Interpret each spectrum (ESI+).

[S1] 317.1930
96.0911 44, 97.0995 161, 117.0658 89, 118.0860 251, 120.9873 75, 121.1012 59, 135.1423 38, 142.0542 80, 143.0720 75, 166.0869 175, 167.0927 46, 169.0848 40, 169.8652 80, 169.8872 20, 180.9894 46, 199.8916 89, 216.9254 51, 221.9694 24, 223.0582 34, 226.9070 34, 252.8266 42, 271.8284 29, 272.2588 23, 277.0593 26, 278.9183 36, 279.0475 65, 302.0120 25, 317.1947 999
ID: Fragments with one fitting formula: 121.1012 C9H13+, 118.0860 C5H12NO2+, 117.0658 C4H9N2O2+. Retention time: 837 s.

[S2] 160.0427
78.0428 174, 87.0255 123 = C4H7S+ loss of C2H3NO2, 88.0763 113 = C4H10NO+ loss of C2OS, 89.0199 106, 102.0112 103, 102.0316 15, 114.0373 999 = C5H8NS+ loss of CH2O2, 114.0883 42, 114.1104 10, 115.0449 12, 116.0332 141, 116.1097 14, 144.1402 130, 146.0810 189, 146.1150 13, 147.0823 39, 160.0426 193 = C6H10NO2S+ precursor
ID: Ion C6H10NO2S+, likely [M+H]+ of C6H9NO2S; structure open. Retention time: 853 s.

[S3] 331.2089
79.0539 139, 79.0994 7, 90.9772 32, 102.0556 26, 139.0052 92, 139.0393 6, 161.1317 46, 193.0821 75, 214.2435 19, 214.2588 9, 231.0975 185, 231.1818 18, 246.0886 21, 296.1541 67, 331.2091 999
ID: Fragments with one fitting formula: 161.1317 C12H17+, 102.0556 C4H8NO2+, 79.0539 C6H7+. Retention time: 815 s.

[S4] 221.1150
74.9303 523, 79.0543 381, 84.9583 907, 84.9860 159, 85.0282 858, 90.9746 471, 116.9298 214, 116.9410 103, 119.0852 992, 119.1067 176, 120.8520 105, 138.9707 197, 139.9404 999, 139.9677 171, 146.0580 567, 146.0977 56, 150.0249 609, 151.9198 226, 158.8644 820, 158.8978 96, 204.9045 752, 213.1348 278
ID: Fragments with one fitting formula: 119.1067 C6H15O2+, 119.0852 C9H11+, 85.0282 C4H5O2+, 79.0543 C6H7+. Retention time: 856 s.

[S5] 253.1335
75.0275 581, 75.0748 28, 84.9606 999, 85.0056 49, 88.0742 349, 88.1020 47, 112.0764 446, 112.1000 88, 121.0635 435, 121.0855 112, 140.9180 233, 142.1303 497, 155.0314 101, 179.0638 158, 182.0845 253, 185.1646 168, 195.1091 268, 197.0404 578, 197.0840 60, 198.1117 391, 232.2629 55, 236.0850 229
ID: Fragments with one fitting formula: 112.0764 C6H10NO+. Retention time: 799 s.

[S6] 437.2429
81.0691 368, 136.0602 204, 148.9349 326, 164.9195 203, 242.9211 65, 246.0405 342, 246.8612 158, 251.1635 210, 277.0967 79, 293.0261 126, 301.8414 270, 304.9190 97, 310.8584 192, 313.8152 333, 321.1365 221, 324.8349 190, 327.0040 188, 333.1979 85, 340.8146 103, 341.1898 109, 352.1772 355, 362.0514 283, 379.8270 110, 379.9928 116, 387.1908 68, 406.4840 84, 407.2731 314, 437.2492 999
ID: Fragments with one fitting formula: 81.0691 C6H9+. Retention time: 865 s.

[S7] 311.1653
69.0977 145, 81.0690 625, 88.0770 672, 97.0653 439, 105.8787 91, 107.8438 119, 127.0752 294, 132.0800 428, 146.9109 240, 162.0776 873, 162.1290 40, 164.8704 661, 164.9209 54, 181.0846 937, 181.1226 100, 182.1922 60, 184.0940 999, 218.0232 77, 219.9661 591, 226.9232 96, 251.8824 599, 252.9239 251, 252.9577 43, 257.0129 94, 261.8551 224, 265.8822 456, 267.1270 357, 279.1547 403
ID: Fragments with one fitting formula: 97.0653 C6H9O+, 81.0690 C6H9+. Retention time: 864 s.

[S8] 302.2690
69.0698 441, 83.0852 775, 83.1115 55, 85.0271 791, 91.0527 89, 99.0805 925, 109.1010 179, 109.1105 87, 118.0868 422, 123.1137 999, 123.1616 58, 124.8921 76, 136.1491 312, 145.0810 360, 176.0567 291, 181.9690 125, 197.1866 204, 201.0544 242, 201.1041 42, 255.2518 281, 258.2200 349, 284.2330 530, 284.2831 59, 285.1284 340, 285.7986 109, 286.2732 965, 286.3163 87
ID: Ion formula probably C17H36NO3+. Retention time: 886 s.

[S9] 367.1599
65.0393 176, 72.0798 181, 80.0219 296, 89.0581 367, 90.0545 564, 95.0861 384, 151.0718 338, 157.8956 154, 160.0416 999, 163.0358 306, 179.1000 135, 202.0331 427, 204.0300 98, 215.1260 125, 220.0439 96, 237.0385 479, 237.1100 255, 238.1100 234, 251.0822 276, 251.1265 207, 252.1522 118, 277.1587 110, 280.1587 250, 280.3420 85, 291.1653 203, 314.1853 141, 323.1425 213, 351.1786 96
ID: Fragments with one fitting formula: 95.0861 C7H11+, 90.0545 C3H8NO2+, 65.0393 C5H5+. Retention time: 851 s.

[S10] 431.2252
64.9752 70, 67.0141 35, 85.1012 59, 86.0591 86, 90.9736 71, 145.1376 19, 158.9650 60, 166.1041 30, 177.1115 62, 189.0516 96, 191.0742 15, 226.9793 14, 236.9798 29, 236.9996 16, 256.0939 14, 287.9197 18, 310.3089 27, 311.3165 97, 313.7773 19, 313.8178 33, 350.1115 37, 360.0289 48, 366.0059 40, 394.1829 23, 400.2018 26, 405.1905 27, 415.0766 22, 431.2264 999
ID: Fragments with one fitting formula: 86.0591 C4H8NO+, 85.1012 C6H13+. Retention time: 858 s.

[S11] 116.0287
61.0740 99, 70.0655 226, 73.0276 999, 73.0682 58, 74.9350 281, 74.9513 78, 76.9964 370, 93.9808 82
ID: Unassigned. Retention time: 821 s.

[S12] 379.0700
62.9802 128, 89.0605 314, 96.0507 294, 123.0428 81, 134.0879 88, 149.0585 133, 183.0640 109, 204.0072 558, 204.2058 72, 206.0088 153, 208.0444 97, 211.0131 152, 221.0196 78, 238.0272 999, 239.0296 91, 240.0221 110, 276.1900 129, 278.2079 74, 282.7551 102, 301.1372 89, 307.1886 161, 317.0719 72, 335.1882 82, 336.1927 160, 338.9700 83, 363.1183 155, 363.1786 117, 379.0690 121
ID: Fragments with one fitting formula: 89.0605 C4H9O2+. Ranked ion formulas (unconfirmed): C15H15N4O6S+ 0.17. Retention time: 853 s.

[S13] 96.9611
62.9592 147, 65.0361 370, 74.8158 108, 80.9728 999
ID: Reads as inorganic or metal-containing ion. This scan alone may not settle the call. Retention time: 845 s.

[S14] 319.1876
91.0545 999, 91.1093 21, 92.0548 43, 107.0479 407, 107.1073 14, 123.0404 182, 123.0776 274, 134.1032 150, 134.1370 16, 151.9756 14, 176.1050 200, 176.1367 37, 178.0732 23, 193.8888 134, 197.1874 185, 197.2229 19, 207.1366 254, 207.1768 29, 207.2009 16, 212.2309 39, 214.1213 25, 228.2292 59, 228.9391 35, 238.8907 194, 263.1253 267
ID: Losses from the precursor: C4H8 to 263.1253. Fragments with one fitting formula: 91.0545 C7H7+. Retention time: 921 s.

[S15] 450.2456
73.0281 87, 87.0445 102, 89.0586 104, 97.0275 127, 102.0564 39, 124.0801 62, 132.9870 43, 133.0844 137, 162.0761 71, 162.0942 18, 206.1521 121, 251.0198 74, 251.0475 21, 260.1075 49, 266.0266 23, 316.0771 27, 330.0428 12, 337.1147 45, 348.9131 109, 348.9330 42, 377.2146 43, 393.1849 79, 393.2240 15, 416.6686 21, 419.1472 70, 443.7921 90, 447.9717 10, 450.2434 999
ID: Fragments with one fitting formula: 87.0445 C4H7O2+, 73.0281 C3H5O2+. Retention time: 807 s.

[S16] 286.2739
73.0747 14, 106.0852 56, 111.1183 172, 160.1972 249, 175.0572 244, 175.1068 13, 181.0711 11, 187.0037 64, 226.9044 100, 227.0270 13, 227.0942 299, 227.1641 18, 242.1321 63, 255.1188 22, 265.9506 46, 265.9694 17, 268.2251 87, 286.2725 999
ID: Ion formula probably C17H36NO2+. Retention time: 854 s.

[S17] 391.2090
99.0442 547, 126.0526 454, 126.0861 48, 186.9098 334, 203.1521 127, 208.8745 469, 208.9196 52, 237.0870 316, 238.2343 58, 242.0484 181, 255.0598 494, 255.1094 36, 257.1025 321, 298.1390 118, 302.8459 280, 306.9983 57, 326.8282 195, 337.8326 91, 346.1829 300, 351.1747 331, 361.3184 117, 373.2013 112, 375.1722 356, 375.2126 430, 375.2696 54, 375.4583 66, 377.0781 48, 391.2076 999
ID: Ion formula probably C20H32NaO6+. Retention time: 875 s.

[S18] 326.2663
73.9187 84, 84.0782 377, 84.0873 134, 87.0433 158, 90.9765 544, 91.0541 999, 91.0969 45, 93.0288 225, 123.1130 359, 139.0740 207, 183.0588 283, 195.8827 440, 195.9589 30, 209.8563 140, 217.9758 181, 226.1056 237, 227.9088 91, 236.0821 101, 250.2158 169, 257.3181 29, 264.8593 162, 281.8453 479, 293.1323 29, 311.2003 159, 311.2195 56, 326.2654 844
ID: Ion formula probably C17H37NNaO3+. Another ion of the same compound would help confirm this. Retention time: 834 s.

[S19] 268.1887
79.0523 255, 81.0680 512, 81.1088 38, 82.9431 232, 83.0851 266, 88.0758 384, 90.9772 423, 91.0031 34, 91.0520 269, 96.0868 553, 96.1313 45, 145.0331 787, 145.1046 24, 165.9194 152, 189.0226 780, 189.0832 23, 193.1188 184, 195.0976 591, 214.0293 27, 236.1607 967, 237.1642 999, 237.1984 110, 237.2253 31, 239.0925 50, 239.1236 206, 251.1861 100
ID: Fragments with one fitting formula: 88.0758 C4H10NO+, 83.0851 C6H11+. Retention time: 894 s.

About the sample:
Organism: Homo sapiens
Mass spectrometer: 6540 Q-TOF LC/MS
Preparation in this study: Intracellular metabolites extracted with cold acetonitrile/water and methanol:ACN:water; HSS T3 C18 reversed-phase UPLC, Agilent 6540 Q-TOF, positive mode, data-dependent MS/MS.
Study design: Human MAIT cells from healthy donors were stimulated for 16 h with cytokines (IL-12/IL-18), anti-CD3/CD28 antibodies or both, and compared with unstimulated cells. The study asks how TCR-dependent and TCR-independent stimulation change the intracellular metabolome.
This injection: time: 16 h; treatment: anti-CD3/CD28 antibodies; material: MAIT cells (CD161+ TCR Va7.2+), intracellular extract
Study: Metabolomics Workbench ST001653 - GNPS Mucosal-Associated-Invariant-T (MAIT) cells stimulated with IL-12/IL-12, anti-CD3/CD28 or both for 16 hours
